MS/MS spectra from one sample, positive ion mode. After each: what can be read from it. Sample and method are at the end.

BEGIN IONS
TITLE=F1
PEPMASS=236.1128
73.0658 99 C4H9O+
99.0448 18 C5H7O2+
101.0241 43 C4H5O3+
101.0605 48 C5H9O2+
108.0814 7
113.0602 9 C6H9O2+
117.0551 8 C5H9O3+
120.0448 7
129.0188 17 C5H5O4+
129.0551 48 C6H9O3+
139.0871 6
143.0705 8 C7H11O3+ loss of C2H7NO3
151.0867 9
155.0703 11 C8H11O3+ loss of CH7NO3
183.0654 8 C9H11O4+ loss of 2 H2O + NH3
201.0761 100 C9H13O5+ loss of H2O + NH3
201.1124 24
202.0793 11
END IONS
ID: C9H18NO6+; most likely C9H14O6 as [M+NH4]+. No structure assigned. Observed at 155 s.

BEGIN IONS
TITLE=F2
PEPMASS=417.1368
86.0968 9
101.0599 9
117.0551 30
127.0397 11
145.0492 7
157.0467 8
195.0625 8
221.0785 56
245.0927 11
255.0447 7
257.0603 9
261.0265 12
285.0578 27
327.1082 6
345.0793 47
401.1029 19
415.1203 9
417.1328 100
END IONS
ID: Small ions: 127.0397 C6H7O3+, 117.0551 C5H9O3+, 101.0599 C5H9O2+, 86.0968 C5H12N+. Commonly read as 86.0968 (leucine or isoleucine immonium), though other structures fit. Observed at 155 s.

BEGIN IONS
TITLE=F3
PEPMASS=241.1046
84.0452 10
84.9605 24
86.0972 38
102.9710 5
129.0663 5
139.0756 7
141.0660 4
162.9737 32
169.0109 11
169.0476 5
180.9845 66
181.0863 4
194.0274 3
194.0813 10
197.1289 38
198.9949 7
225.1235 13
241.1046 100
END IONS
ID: Unassigned. Observed at 154 s.

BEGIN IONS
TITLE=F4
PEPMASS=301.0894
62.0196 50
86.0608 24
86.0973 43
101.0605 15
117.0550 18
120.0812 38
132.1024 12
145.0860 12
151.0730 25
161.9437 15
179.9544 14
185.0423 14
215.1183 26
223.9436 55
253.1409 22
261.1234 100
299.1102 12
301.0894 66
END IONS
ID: Small ions: 120.0812 C8H10N+, 117.0550 C5H9O3+, 101.0605 C5H9O2+, 86.0973 C5H12N+, 86.0608 C4H8NO+. Commonly read as 120.0812 (phenylalanine immonium), 86.0973 (leucine or isoleucine immonium), though other structures fit. Observed at 156 s.

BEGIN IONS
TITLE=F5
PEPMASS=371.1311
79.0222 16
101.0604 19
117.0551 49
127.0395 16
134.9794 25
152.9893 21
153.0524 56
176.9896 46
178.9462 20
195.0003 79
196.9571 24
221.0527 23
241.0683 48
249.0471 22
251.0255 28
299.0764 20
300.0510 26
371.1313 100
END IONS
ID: Small ions: 127.0395 C6H7O3+, 117.0551 C5H9O3+, 101.0604 C5H9O2+. Observed at 155 s.

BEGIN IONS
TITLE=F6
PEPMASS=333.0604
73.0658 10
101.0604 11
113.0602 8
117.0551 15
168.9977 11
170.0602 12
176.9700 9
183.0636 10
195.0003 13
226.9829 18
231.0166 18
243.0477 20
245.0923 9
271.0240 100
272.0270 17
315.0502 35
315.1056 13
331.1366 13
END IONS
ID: Formula candidates: C10H14N4O7P+ 0.09. Mass differences fit H2O to 315.0502. Small ions: 117.0551 C5H9O3+, 113.0602 C6H9O2+, 101.0604 C5H9O2+. Observed at 156 s.

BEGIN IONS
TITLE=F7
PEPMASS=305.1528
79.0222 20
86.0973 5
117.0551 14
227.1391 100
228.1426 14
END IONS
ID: Formula candidates: C13H25N2O4S+ 0.78. The first would be C13H24N2O4S as [M+H]+. If C13H25N2O4S+: fragment formulas: 227.1391 C11H19N2O3+, 117.0551 C5H9O3+, 86.0973 C5H12N+, 79.0222 C2H7OS+. Observed at 155 s.

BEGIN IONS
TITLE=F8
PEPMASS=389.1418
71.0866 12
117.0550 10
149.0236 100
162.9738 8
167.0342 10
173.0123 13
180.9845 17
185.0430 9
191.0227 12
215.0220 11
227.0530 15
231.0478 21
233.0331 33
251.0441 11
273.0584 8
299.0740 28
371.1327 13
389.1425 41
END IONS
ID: Mass differences fit H2O to 371.1327. Small ions: 117.0550 C5H9O3+. Observed at 155 s.

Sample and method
Source: Fusarium fujikuroi
MS platform: Q Exactive
Study design: Fusarium fujikuroi was grown in high- or low-nitrogen ICI medium, with or without conditioned medium from Ralstonia solanacearum GMI1000 or its ralsolamycin-deficient ΔrmyA mutant. The study asks how the bacterial lipopeptide ralsolamycin changes fungal secondary metabolite production.
Run details: medium: low-nitrogen ICI medium (6 mM NH4NO3); treatment: conditioned medium of R. solanacearum ΔrmyA mutant (no ralsolamycin); material: culture extract
Data set: Fusarium
MassIVE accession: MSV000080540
